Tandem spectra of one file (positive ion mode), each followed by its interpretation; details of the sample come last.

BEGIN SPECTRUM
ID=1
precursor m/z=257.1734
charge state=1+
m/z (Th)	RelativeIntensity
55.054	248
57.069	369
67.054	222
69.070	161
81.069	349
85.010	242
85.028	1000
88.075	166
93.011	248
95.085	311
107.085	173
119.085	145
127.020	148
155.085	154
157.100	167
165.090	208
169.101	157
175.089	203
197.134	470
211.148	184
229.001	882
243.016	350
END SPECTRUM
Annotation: Low-mass fragments fit 107.085 C8H11+, 95.085 C7H11+, 85.028 C4H5O2+, 81.069 C6H9+, 69.070 C5H9+, 67.054 C5H7+, 57.069 C4H9+, 55.054 C4H7+. tR 12.4 min.

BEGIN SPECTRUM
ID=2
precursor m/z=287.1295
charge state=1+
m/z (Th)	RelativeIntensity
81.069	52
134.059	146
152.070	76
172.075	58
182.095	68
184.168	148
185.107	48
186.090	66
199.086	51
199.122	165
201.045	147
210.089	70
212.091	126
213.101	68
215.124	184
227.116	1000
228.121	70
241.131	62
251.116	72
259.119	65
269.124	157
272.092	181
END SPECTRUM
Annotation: Low-mass fragments fit 81.069 C6H9+. tR 12.3 min.

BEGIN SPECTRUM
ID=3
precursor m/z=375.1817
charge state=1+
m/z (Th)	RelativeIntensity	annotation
51.983	31
73.046	96
91.056	90
115.076	28
116.975	31
124.084	27
166.077	85
201.046	1000	C13H10Cl+ (piece *C(c1ccccc1)c1ccc(Cl)cc1)
201.067	35
295.105	33
357.205	43
361.026	121
END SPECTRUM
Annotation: [M+H]+ of C21H27ClN2O2, probably Hydroxyzine, OCCOCCN1CCN(C(c2ccccc2)c2ccc(Cl)cc2)CC1. Class: Benzene and substituted derivatives. (p = 0.74). tR 12.3 min.
Possible structures for C21H27ClN2O2 [M+H]+ (probability): Hydroxyzine, OCCOCCN1CCN(C(c2ccccc2)c2ccc(Cl)cc2)CC1, p=74% | none of these, p=26%

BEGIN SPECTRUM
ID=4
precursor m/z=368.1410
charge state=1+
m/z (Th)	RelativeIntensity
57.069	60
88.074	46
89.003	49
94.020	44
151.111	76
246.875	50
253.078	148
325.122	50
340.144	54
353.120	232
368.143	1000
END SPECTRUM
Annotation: Losses from the precursor: CO to 340.144. Low-mass fragments fit 151.111 C10H15O+, 57.069 C4H9+. tR 12.3 min.

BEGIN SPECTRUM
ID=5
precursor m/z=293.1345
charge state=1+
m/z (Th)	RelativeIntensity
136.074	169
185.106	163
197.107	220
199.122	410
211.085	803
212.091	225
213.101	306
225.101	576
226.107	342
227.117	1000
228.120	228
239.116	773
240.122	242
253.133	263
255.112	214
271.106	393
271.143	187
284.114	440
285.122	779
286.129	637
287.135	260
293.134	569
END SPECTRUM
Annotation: Tentative composition C14H22NaO5+. A better scan would help confirm this. Some main peaks are unassigned, so the spectrum may be mixed. tR 12.3 min.

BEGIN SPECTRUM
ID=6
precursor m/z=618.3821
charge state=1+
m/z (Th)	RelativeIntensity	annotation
55.054	48	C4H7+
60.080	182	C3H10N+
67.054	33
69.069	63	C5H9+
73.028	28
81.069	40
83.085	78	C6H11+
85.027	1000	C4H5O2+
95.085	44	C7H11+
97.100	56	C7H13+
109.100	25
111.116	29
113.022	42	C5H5O3+
141.017	87	C6H5O4+
144.101	53	C7H14NO2+
147.114	20
286.988	25
424.341	73
442.350	672	C25H48NO5+
618.381	225	C31H56NO11+ (precursor)
END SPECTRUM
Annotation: Ion C31H56NO11+, likely [M+H]+ of C31H55NO11; structure open. Class: Fatty Acyls. (p = 0.85). tR 12.4 min.

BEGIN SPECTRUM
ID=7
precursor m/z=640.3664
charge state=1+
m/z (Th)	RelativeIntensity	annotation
60.080	230	C3H10N+
67.054	90	C5H7+
73.028	93	C3H5O2+
79.054	67	C6H7+
81.069	148	C6H9+
85.028	908	C4H5O2+
91.054	76	C7H7+
95.085	108	C7H11+
105.069	87	C8H9+
113.023	125	C5H5O3+
119.085	109	C9H11+
121.100	138	C9H13+
133.100	64	C10H13+
141.017	167	C6H5O4+
144.100	112	C7H14NO2+
161.131	63	C12H17+
226.159	71
286.992	64
461.200	65	C21H33O11+
464.335	1000	C27H46NO5+
542.305	125
640.364	231	C31H55NNaO11+ (precursor)
END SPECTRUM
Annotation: Ion C31H55NNaO11+, likely [M+Na]+ of C31H55NO11; structure open. Class: Fatty Acyls. Another ion of the same compound would help confirm this. (p = 0.75). tR 12.4 min.

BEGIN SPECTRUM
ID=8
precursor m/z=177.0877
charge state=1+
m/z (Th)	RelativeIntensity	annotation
55.017	254	C3H3O+
55.054	284	C4H7+
59.049	910	C3H7O+
59.940	529
79.053	531	C6H7+ (C5H6O2 lost)
80.049	447
84.959	1000
91.053	975	C7H7+ (C4H6O2 lost)
93.069	703	C7H9+ (C4H4O2 lost)
95.048	360	C6H7O+ (C5H6O lost)
100.966	459
103.053	285	C8H7+ (C3H6O2 lost)
105.069	616	C8H9+ (C3H4O2 lost)
107.084	542	C8H11+ (C3H2O2 lost)
117.069	580	C9H9+ (C2H4O2 lost)
121.064	506	C8H9O+ (C3H4O lost)
121.100	454	C9H13+ (C2O2 lost)
131.084	981	C10H11+ (CH2O2 lost)
149.095	311	C10H13O+ (CO lost)
159.080	248	C11H11O+ (H2O lost)
159.116	454
177.090	557	C11H13O2+ (precursor)
END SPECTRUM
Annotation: The ion is C11H13O2+. (p = 0.92). tR 12.3 min.

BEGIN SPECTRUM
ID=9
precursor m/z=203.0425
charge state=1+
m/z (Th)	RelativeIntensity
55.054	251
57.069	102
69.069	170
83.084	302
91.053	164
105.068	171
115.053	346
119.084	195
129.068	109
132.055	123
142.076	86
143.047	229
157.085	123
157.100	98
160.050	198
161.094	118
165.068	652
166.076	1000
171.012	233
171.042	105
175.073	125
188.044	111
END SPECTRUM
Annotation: Low-mass fragments fit 55.054 C4H7+. tR 12.3 min.

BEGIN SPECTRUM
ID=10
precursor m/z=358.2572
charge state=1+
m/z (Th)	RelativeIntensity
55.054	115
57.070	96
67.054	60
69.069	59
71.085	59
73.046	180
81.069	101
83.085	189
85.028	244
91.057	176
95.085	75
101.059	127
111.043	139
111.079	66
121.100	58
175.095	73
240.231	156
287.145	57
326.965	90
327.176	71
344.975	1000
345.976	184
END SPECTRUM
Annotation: The ion is C19H36NO5+. A better scan would help confirm this. Some main peaks are unassigned, so the spectrum may be mixed. tR 12.3 min.

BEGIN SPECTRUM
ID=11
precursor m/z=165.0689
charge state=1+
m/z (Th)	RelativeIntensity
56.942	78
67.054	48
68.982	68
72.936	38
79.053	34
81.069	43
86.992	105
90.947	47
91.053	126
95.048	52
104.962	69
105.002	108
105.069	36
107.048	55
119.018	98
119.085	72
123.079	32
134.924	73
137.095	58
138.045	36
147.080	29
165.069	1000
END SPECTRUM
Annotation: Tentative composition C13H9+. A better scan would help confirm this. tR 12.3 min.

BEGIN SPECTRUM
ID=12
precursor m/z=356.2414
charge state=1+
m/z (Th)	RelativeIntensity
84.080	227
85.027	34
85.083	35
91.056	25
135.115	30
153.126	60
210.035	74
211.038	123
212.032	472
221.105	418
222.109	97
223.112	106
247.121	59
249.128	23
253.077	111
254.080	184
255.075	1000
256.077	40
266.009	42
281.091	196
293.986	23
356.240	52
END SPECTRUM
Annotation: The ion is C19H34NO5+. A better scan would help confirm this. Some main peaks are unassigned, so the spectrum may be mixed. tR 12.3 min.

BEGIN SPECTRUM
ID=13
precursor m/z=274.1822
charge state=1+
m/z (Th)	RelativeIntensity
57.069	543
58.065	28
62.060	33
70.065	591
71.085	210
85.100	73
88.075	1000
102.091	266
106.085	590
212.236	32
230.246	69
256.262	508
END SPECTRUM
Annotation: Tentative formulas, best first: C14H28NO2S+ 0.74. If right, neutral C14H27NO2S, [M+H]+. Assuming C14H28NO2S+: fragment formulas: 106.085 C4H12NO2+, 102.091 C5H12NO+, 88.075 C4H10NO+, 85.100 C6H13+, 71.085 C5H11+, 70.065 C4H8N+, 57.069 C4H9+. tR 12.4 min.

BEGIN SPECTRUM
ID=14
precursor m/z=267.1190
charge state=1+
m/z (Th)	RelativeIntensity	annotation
55.054	58	C4H7+
57.033	36
57.069	60	C4H9+
67.054	43	C5H7+
69.069	115	C5H9+
71.049	25
79.054	30
81.069	68	C6H9+
83.085	60	C6H11+
85.028	1000	C4H5O2+
93.069	32
95.085	33
107.085	31
121.100	33
209.065	29
209.106	39
210.077	28
210.115	24
227.075	63
227.116	58
237.076	25
241.131	35
END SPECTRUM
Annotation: Tentative composition C12H20NaO5+. Another ion of the same compound would help confirm this. (p = 0.67). tR 12.3 min.

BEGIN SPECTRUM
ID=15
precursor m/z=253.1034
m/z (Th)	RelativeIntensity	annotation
55.017	52	C3H3O+
55.054	85	C4H7+
57.033	51	C3H5O+
67.054	83	C5H7+
69.069	260	C5H9+
81.069	181	C6H9+
85.028	1000	C4H5O2+
95.085	71	C7H11+
105.069	60	C8H9+
109.064	58	C7H9O+
109.100	51	C8H13+
119.085	58	C9H11+
123.041	86	C5H8NaO2+
135.079	60	C9H11O+
137.059	150	C8H9O2+
181.083	57	C8H14NaO3+ (C3H4O2 lost)
189.126	51
195.098	182	C9H16NaO3+ (C2H2O2 lost)
210.036	124
221.106	989
235.131	122
253.103	164	C11H18NaO5+ (precursor)
END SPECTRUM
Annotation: Tentative composition C11H18NaO5+. Another ion of the same compound would help confirm this. (p = 0.71). tR 12.3 min.

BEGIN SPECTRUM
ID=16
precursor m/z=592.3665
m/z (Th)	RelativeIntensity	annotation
60.080	178	C3H10N+
69.069	37
70.064	82	C4H8N+
71.012	41	C3H3O2+
83.085	40	C6H11+
85.028	1000	C4H5O2+
91.057	36
131.033	39
141.017	126	C6H5O4+
144.101	37
219.209	38
237.220	100	C16H29O+
285.011	60
299.138	154
300.141	125	C14H22NO6+
339.252	117
355.069	46
416.335	815	C23H46NO5+
466.231	78
467.235	208
508.153	48
592.365	247	C29H54NO11+ (precursor)
END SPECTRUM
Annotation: Ion C29H54NO11+, likely [M+H]+ of C29H53NO11; structure open. Class: Fatty Acyls. (p = 0.81). tR 12.3 min.
Possible structures for C29H53NO11 [M+H]+ (probability): C[N+](C)(C)CC(CC(=O)[O-])OC(=O)CCCCCCCCCCCCCCCOC1OC(C(=O)O)C(O)C(O)C1O (in silico), p=17% | none of these, p=83%

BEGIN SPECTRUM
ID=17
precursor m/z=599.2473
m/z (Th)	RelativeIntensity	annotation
57.069	174	C4H9+
67.054	157	C5H7+
71.085	125	C5H11+
81.069	144	C6H9+
91.053	132	C7H7+
95.085	156	C7H11+
119.085	121	C9H11+
213.101	227	C13H13N2O+
227.117	157
267.112	330	C16H15N2O2+
281.128	158
285.121	393	C16H17N2O3+
287.137	137	C16H19N2O3+
297.123	143	C20H15N3+•
299.138	1000	C17H19N2O3+
313.117	299	C17H17N2O4+
313.154	273	C21H19N3+•
313.271	237
325.117	338	C18H17N2O4+
327.132	303	C18H19N2O4+
581.240	174
599.253	349
END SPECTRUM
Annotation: Ion C33H35N4O7+, likely [M+H]+ of C33H34N4O7; structure open. Class: Tetrapyrroles and derivatives. A better scan would help confirm this. (p = 0.77). tR 12.3 min.

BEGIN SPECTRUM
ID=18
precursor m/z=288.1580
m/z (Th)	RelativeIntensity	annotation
57.069	58	C4H9+
69.069	68	C5H9+
70.065	59	C4H8N+
71.085	29
84.080	49	C5H10N+
86.096	39
88.075	170	C4H10NO+
106.085	102	C4H12NO2+
112.075	75	C6H10NO+
115.053	58	C9H7+
137.059	339	C8H9O2+
143.048	96	C10H7O+
147.079	30
151.098	24
160.051	59
161.059	39
171.043	76	C11H7O2+
175.074	85	C11H11O2+
188.046	43
203.069	1000	C12H11O3+ (C5H11N lost)
227.199	36
288.158	305	C17H22NO3+ (precursor)
END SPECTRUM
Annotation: [M+H]+ of C17H21NO3; best candidate, uncertain: Feruperin, COc1cc(C=CC=CC(=O)N2CCCCC2)ccc1O. Class: Phenols. (p = 0.61). tR 12.4 min.
Possible structures for C17H21NO3 [M+H]+ (probability): Feruperin, COc1cc(C=CC=CC(=O)N2CCCCC2)ccc1O, p=61% | COc1ccc(C=CC=CC(=O)N2CCCCC2)cc1O (in silico), p=3% | none of these, p=36%

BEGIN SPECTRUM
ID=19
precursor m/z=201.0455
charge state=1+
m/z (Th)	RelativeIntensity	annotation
165.069	630	C13H9+ (HCl lost)
166.077	1000	C13H10+•
183.079	31
193.075	27
201.045	285	C13H10Cl+ (precursor)
END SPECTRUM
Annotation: [M+H-H2O]+ of C13H11ClO; best candidate, uncertain: 4-Chlorobenzhydrol, OC(c1ccccc1)c1ccc(Cl)cc1. Class: Benzene and substituted derivatives. (p = 0.56). tR 12.3 min.
Possible structures for C13H11ClO [M+H-H2O]+ (probability): 4-Chlorobenzhydrol, OC(c1ccccc1)c1ccc(Cl)cc1, p=56% | none of these, p=44%

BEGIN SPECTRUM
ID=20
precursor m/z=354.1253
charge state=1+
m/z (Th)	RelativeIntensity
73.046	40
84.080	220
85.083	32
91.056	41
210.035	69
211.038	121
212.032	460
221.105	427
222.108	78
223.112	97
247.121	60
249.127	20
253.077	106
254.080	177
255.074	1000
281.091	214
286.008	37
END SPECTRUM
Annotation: The ion is C19H20N3O2S+. A better scan would help confirm this. Some main peaks are unassigned, so the spectrum may be mixed. tR 12.3 min.

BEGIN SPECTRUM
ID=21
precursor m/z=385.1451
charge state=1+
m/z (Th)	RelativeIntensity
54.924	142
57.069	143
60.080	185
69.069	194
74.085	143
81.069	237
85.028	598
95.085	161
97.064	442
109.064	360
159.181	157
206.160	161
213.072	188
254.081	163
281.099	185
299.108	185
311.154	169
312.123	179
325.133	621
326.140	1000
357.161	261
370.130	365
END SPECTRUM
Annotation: Low-mass fragments fit 109.064 C7H9O+, 97.064 C6H9O+, 95.085 C7H11+, 85.028 C4H5O2+, 81.069 C6H9+, 69.069 C5H9+, 60.080 C3H10N+, 57.069 C4H9+. tR 12.3 min.

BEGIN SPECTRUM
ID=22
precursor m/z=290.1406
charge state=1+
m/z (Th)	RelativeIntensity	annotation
56.049	205	C3H6N+
57.070	168	C4H9+
58.065	138	C3H8N+
60.044	36
71.085	74	C5H11+
74.060	212	C3H8NO+
85.101	31
86.060	34
88.075	428	C4H10NO+
118.086	113	C5H12NO2+
122.080	151	C4H12NO3+
201.054	34
242.247	1000
272.257	53
END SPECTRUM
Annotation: Ion C13H24NO4S+, likely [M+H]+ of C13H23NO4S; structure open. Class: Carboxylic acids and derivatives. A better scan would help confirm this. (p = 0.91). tR 12.4 min.
Possible structures for C13H23NO4S [M+H]+ (probability): COC(=O)CCCCCCCC1NC(C(=O)O)CS1 (in silico), p=17% | none of these, p=83%

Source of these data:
Sample origin: Homo sapiens
MS platform: Orbitrap Fusion Lumos
Study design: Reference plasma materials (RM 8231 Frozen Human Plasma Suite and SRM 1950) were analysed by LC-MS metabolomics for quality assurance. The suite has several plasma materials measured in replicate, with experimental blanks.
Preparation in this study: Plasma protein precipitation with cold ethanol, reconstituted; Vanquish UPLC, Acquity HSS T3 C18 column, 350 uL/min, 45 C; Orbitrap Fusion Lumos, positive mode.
Method: C18 HSS T3, positive mode
Material: plasma (NIST SRM 1950)
Extract: cold ethanol protein precipitation
Data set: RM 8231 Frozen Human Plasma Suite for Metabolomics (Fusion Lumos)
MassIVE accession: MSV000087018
